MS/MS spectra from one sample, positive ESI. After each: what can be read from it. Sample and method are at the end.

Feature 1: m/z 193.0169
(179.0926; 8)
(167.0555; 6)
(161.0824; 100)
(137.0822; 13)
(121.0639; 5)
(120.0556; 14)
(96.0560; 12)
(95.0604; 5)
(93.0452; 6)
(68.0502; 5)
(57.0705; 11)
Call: Fragments with one fitting formula: 93.0452 C5H5N2+. No formula scored well. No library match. RT 890 s.

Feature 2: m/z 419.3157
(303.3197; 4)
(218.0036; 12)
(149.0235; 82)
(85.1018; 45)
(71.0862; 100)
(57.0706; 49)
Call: Ion C26H43O4+, likely [M+H]+ of C26H42O4; structure open. RT 889 s.
Ranked candidates for C26H42O4 [M+H]+: Diisononyl phthalate, CC(C)CCCCCCOC(=O)c1ccccc1C(=O)OCCCCCCC(C)C: 0.30; Bis(3,5,5-trimethylhexyl) phthalate, CC(CCOC(=O)c1ccccc1C(=O)OCCC(C)CC(C)(C)C)CC(C)(C)C: 0.05; bis(2,4-dimethylheptyl) benzene-1,2-dicarboxylate, CCCC(C)CC(C)COC(=O)c1ccccc1C(=O)OCC(C)CC(C)CCC: 0.03; not listed: 0.62
Fragment ions: 149.0235 C8H5O3+; 85.1018 C6H13+; 71.0862 C5H11+; 57.0706 C4H9+

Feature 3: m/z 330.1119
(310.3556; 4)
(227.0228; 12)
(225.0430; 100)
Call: Likely siloxane background ion. RT 895 s.

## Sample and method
Acquired on: Q Exactive HF
Preparation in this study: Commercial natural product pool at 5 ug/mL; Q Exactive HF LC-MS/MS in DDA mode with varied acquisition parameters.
Dose: 5 ug/mL
Material: commercial natural products pool
Method: DDA, monoisotopic selection on
Study: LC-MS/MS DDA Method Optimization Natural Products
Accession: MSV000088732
